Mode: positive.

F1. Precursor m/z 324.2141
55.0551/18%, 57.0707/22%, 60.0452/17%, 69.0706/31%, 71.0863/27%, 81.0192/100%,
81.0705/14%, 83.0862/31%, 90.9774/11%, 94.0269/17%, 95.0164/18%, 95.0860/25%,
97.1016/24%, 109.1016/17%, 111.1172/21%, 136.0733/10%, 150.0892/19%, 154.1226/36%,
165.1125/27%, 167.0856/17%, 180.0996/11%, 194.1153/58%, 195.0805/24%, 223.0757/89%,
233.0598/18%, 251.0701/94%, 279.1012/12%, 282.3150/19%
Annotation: Low-mass fragments fit 165.1125 C7H17O4+, 111.1172 C8H15+, 109.1016 C8H13+, 97.1016 C7H13+, 95.0860 C7H11+, 83.0862 C6H11+, 81.0705 C6H9+. It comes off at 5.4 min.

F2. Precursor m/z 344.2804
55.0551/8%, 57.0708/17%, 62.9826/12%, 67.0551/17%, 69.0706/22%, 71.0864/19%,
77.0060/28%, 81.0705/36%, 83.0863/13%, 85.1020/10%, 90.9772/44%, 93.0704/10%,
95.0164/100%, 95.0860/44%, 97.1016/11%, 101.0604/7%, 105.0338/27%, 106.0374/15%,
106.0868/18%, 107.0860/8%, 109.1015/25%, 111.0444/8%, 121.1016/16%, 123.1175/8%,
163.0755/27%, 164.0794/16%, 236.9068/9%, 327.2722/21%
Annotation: Best ion formula, uncertain: C19H38NO4+. A better scan would help confirm this. (p = 0.84). It comes off at 6.0 min.
Peak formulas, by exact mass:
55.0551 = C4H7+
57.0708 = C4H9+
67.0551 = C5H7+
69.0706 = C5H9+
71.0864 = C5H11+
81.0705 = C6H9+
83.0863 = C6H11+
85.1020 = C6H13+
93.0704 = C7H9+
95.0860 = C7H11+
97.1016 = C7H13+
101.0604 = C5H9O2+
105.0338 = C7H5O+
106.0868 = C4H12NO2+
107.0860 = C8H11+
109.1015 = C8H13+
111.0444 = C6H7O2+
121.1016 = C9H13+
123.1175 = C9H15+
163.0755 = C10H11O2+

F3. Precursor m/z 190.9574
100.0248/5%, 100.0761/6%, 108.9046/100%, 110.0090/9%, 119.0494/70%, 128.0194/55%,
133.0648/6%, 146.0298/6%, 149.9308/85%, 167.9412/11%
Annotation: No annotation. It comes off at 6.1 min.

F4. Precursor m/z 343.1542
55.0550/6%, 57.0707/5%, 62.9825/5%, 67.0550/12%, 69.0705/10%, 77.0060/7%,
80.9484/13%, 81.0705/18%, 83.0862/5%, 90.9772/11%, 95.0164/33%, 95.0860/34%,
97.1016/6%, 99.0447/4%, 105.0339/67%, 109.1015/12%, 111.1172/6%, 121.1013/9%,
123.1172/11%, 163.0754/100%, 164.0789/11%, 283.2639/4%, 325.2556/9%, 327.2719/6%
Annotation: [M+H]+ of C20H22O5; a weak lead is Di(propylene glycol) dibenzoate, CC(COCC(C)OC(=O)c1ccccc1)OC(=O)c1ccccc1 or something close to it. (p = 0.63). It comes off at 6.1 min.
Possible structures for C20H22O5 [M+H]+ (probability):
0.28 Di(propylene glycol) dibenzoate, CC(COCC(C)OC(=O)c1ccccc1)OC(=O)c1ccccc1
0.18 2-(2-benzoyloxypropoxy)propyl benzoate, CC(COC(=O)c1ccccc1)OCC(C)OC(=O)c1ccccc1
0.09 3-(3-benzoyloxypropoxy)propyl benzoate, O=C(OCCCOCCCOC(=O)c1ccccc1)c1ccccc1
0.04 1-(1-benzoyloxypropoxy)propyl benzoate, CCC(OC(=O)c1ccccc1)OC(CC)OC(=O)c1ccccc1
0.41 something else
Peak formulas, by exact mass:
55.0550 = C4H7+
57.0707 = C4H9+
67.0550 = C5H7+
69.0705 = C5H9+
81.0705 = C6H9+
83.0862 = C6H11+
95.0860 = C7H11+
97.1016 = C7H13+
99.0447 = C5H7O2+
105.0339 = C7H5O+
109.1015 = C8H13+
111.1172 = C8H15+
121.1013 = C9H13+
123.1172 = C9H15+
163.0754 = C10H11O2+

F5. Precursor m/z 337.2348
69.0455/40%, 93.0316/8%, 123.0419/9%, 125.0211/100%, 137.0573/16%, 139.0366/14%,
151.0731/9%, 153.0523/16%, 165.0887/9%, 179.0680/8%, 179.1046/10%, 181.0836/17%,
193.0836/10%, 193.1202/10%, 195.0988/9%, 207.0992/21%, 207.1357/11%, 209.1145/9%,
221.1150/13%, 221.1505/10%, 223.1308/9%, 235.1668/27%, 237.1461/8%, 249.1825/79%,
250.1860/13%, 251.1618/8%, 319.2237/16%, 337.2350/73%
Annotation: C18H34NaO4+; most likely C18H34O4 as [M+Na]+. No structure assigned. This ion alone may not settle the call. (p = 0.89). It comes off at 5.4 min.
Peak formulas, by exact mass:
93.0316 = C4H6NaO+
123.0419 = C5H8NaO2+
125.0211 = C4H6NaO3+
137.0573 = C6H10NaO2+
139.0366 = C5H8NaO3+
151.0731 = C7H12NaO2+
153.0523 = C6H10NaO3+
165.0887 = C8H14NaO2+
179.0680 = C8H12NaO3+
179.1046 = C9H16NaO2+
181.0836 = C8H14NaO3+
193.0836 = C9H14NaO3+
193.1202 = C10H18NaO2+
207.0992 = C10H16NaO3+
207.1357 = C11H20NaO2+
209.1145 = C10H18NaO3+
221.1150 = C11H18NaO3+
223.1308 = C11H20NaO3+
235.1668 = C13H24NaO2+
237.1461 = C12H22NaO3+
249.1825 = C14H26NaO2+
251.1618 = C13H24NaO3+
337.2350 = precursor

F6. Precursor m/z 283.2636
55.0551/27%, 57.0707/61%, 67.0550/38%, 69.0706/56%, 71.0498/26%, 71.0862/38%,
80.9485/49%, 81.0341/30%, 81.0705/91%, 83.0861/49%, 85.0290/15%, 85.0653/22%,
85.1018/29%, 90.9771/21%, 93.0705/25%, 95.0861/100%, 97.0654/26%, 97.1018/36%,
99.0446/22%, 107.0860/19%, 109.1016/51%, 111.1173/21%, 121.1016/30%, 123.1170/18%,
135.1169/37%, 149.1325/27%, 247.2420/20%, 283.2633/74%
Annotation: C18H35O2+; most likely C18H34O2 as [M+H]+. No structure assigned. (p = 0.79). It comes off at 5.7 min.
Peak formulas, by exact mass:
55.0551 = C4H7+
57.0707 = C4H9+
67.0550 = C5H7+
69.0706 = C5H9+
71.0498 = C4H7O+
71.0862 = C5H11+
81.0341 = C5H5O+
81.0705 = C6H9+
83.0861 = C6H11+
85.0290 = C4H5O2+
85.0653 = C5H9O+
85.1018 = C6H13+
93.0705 = C7H9+
95.0861 = C7H11+
97.0654 = C6H9O+
97.1018 = C7H13+
99.0446 = C5H7O2+
107.0860 = C8H11+
109.1016 = C8H13+
111.1173 = C8H15+
121.1016 = C9H13+
123.1170 = C9H15+
135.1169 = C10H15+
149.1325 = C11H17+
247.2420 = C18H31+
283.2633 = precursor

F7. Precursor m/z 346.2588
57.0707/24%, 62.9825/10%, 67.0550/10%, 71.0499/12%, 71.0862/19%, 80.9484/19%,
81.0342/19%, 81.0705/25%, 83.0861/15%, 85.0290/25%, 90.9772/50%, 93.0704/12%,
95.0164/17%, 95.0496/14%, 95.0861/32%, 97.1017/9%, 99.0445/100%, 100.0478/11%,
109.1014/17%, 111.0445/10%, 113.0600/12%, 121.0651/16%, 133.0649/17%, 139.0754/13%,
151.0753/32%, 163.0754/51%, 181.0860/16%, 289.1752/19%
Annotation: Best ion formula, uncertain: C18H36NO5+. The call may need more than this one scan. (p = 0.65). It comes off at 5.4 min.
Peak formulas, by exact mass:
57.0707 = C4H9+
67.0550 = C5H7+
71.0499 = C4H7O+
71.0862 = C5H11+
81.0342 = C5H5O+
81.0705 = C6H9+
83.0861 = C6H11+
85.0290 = C4H5O2+
93.0704 = C7H9+
95.0496 = C6H7O+
95.0861 = C7H11+
97.1017 = C7H13+
99.0445 = C5H7O2+
109.1014 = C8H13+
111.0445 = C6H7O2+
113.0600 = C6H9O2+
121.0651 = C8H9O+
133.0649 = C9H9O+
139.0754 = C8H11O2+
151.0753 = C9H11O2+
163.0754 = C10H11O2+
181.0860 = C10H13O3+

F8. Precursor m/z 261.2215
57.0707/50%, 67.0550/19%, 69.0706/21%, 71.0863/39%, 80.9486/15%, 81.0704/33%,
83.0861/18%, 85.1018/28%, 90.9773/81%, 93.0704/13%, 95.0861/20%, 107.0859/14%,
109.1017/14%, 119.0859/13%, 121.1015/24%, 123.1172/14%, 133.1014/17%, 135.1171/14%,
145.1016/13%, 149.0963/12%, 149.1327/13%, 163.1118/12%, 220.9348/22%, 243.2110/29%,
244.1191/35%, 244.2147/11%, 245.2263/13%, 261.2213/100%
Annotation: Ion formula C18H29O+; adduct and structure open. (p = 1.00). It comes off at 5.5 min.
Peak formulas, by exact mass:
57.0707 = C4H9+
67.0550 = C5H7+
69.0706 = C5H9+
71.0863 = C5H11+
81.0704 = C6H9+
83.0861 = C6H11+
85.1018 = C6H13+
93.0704 = C7H9+
95.0861 = C7H11+
107.0859 = C8H11+
109.1017 = C8H13+
119.0859 = C9H11+
121.1015 = C9H13+
123.1172 = C9H15+
133.1014 = C10H13+
135.1171 = C10H15+
145.1016 = C11H13+
149.0963 = C10H13O+
149.1327 = C11H17+
163.1118 = C11H15O+
243.2110 = C18H27+
261.2213 = precursor

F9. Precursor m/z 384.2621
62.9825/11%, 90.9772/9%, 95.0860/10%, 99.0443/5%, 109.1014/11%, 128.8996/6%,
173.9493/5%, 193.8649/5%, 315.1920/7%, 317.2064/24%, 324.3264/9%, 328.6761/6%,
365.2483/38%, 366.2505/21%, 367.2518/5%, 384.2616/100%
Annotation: Low-mass fragments fit 109.1014 C8H13+, 99.0443 C5H7O2+, 95.0860 C7H11+. It comes off at 5.6 min.

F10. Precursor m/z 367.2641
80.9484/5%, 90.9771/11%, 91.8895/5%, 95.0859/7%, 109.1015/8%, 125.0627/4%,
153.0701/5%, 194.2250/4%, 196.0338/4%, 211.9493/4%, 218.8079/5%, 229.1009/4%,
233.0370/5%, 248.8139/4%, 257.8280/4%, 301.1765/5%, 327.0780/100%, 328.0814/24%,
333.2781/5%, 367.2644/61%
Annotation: Low-mass fragments fit 109.1015 C8H13+, 95.0859 C7H11+. It comes off at 5.4 min.

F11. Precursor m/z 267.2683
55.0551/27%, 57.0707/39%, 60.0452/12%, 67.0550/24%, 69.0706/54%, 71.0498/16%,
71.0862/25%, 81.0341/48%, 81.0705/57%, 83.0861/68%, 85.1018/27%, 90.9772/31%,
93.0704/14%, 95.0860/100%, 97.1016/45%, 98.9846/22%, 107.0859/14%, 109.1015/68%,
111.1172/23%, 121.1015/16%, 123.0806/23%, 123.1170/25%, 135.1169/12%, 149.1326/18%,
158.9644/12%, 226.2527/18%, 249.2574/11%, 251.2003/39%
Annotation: A weak lead: FOH 18:2, C18H34O, [M+H]+. (p = 0.51). It comes off at 5.6 min.
Peak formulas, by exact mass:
55.0551 = C4H7+
57.0707 = C4H9+
67.0550 = C5H7+
69.0706 = C5H9+
71.0498 = C4H7O+
71.0862 = C5H11+
81.0705 = C6H9+
83.0861 = C6H11+
85.1018 = C6H13+
93.0704 = C7H9+
95.0860 = C7H11+
97.1016 = C7H13+
107.0859 = C8H11+
109.1015 = C8H13+
111.1172 = C8H15+
121.1015 = C9H13+
123.1170 = C9H15+
135.1169 = C10H15+

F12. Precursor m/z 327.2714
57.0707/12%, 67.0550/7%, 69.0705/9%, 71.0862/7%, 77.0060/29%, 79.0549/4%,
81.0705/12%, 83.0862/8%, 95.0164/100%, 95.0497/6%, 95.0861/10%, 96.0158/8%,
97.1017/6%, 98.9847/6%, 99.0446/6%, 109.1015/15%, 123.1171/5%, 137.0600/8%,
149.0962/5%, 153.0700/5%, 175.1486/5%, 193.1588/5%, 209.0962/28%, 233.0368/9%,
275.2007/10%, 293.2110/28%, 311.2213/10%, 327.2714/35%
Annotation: Low-mass fragments fit 109.1015 C8H13+, 99.0446 C5H7O2+, 97.1017 C7H13+, 95.0861 C7H11+, 95.0497 C6H7O+, 83.0862 C6H11+, 81.0705 C6H9+, 71.0862 C5H11+, 69.0705 C5H9+. It comes off at 5.5 min.

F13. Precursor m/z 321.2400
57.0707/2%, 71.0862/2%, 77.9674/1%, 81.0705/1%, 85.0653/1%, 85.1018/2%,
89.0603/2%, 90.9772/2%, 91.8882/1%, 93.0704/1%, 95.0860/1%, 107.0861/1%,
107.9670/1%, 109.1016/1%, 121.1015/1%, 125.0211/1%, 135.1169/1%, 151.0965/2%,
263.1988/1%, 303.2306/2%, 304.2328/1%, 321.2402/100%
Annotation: C18H34NaO3+; most likely C18H34O3 as [M+Na]+. No structure assigned. (p = 0.81). It comes off at 5.5 min.
Peak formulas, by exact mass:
57.0707 = C4H9+
71.0862 = C5H11+
81.0705 = C6H9+
85.0653 = C5H9O+
85.1018 = C6H13+
93.0704 = C7H9+
95.0860 = C7H11+
107.0861 = C8H11+
109.1016 = C8H13+
121.1015 = C9H13+
125.0211 = C4H6NaO3+
135.1169 = C10H15+
263.1988 = C15H28NaO2+
303.2306 = C18H32NaO2+
321.2402 = precursor

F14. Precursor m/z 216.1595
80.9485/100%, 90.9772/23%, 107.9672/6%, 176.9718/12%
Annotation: Best ion formula, uncertain: C11H22NO3+. The call may need more than this one scan. Some main peaks are unassigned, so the spectrum may be mixed. It comes off at 6.0 min.

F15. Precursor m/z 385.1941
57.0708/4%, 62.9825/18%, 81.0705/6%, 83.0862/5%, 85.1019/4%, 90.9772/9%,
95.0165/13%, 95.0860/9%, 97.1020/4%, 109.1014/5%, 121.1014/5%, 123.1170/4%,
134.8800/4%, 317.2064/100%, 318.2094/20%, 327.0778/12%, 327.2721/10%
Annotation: Tentative formulas, best first: C22H29N2O2S+ (score 0.32, explains 61%). Low-mass fragments fit 121.1014 C9H13+, 109.1014 C8H13+, 95.0860 C7H11+, 81.0705 C6H9+. It comes off at 6.0 min.

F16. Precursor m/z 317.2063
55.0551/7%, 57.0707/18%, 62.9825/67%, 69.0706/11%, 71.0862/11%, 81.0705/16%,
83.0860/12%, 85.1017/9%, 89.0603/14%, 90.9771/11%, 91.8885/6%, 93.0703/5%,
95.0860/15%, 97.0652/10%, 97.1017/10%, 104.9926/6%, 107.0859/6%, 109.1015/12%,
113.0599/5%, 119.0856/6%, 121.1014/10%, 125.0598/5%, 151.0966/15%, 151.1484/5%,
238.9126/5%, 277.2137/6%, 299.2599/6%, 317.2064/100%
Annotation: Low-mass fragments fit 151.1484 C11H19+, 125.0598 C7H9O2+, 121.1014 C9H13+, 119.0856 C9H11+, 113.0599 C6H9O2+, 109.1015 C8H13+, 107.0859 C8H11+, 97.1017 C7H13+, 97.0652 C6H9O+, 95.0860 C7H11+, 93.0703 C7H9+, 89.0603 C4H9O2+, 85.1017 C6H13+, 83.0860 C6H11+, 81.0705 C6H9+, 71.0862 C5H11+, 69.0706 C5H9+. Commonly read as 89.0603 (polyethylene glycol unit), though other structures fit. It comes off at 6.0 min.

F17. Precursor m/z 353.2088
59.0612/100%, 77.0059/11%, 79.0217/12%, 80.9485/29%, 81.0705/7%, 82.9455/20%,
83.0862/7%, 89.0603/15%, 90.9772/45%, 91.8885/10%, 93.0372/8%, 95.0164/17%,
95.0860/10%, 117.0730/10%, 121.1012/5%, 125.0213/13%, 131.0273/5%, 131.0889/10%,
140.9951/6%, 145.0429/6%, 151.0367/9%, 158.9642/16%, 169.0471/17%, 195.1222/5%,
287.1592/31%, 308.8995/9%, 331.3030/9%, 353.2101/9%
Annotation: Ion formula C18H34KO4+; adduct and structure open. This ion alone may not settle the call. Some main peaks are unassigned, so the spectrum may be mixed. It comes off at 5.5 min.

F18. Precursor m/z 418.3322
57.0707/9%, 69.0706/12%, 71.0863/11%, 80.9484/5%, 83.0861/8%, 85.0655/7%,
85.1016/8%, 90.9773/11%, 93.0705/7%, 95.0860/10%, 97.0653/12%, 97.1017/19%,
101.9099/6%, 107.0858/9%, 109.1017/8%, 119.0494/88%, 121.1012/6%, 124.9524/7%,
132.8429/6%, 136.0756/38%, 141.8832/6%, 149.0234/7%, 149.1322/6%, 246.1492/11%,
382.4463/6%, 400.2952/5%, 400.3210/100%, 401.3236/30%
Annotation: C26H44NO3+; most likely C26H43NO3 as [M+H]+. No structure assigned. (p = 0.91). It comes off at 6.1 min.
Peak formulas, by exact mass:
57.0707 = C4H9+
69.0706 = C5H9+
71.0863 = C5H11+
83.0861 = C6H11+
85.0655 = C5H9O+
85.1016 = C6H13+
93.0705 = C7H9+
95.0860 = C7H11+
97.0653 = C6H9O+
97.1017 = C7H13+
107.0858 = C8H11+
109.1017 = C8H13+
119.0494 = C8H7O+
121.1012 = C9H13+
136.0756 = C8H10NO+
149.0234 = C8H5O3+
149.1322 = C11H17+
246.1492 = C15H20NO2+

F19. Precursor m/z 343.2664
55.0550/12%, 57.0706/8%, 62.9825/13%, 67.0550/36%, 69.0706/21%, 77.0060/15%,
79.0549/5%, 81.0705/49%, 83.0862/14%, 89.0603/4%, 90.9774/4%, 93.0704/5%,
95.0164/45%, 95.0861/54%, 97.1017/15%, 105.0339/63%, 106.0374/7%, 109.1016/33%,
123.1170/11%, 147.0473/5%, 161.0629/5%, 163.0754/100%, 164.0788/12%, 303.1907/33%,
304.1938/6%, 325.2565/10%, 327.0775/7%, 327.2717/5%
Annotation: Tentative formulas, best first: C20H39O2S+ (score 0.47, explains 69%). Low-mass fragments fit 123.1170 C9H15+, 109.1016 C8H13+, 97.1017 C7H13+, 95.0861 C7H11+, 93.0704 C7H9+, 83.0862 C6H11+, 81.0705 C6H9+, 79.0549 C6H7+, 69.0706 C5H9+. It comes off at 5.7 min.

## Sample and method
Acquired on: Q Exactive
Study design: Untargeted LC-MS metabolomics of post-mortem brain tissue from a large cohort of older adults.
Sample: run type: blank
Data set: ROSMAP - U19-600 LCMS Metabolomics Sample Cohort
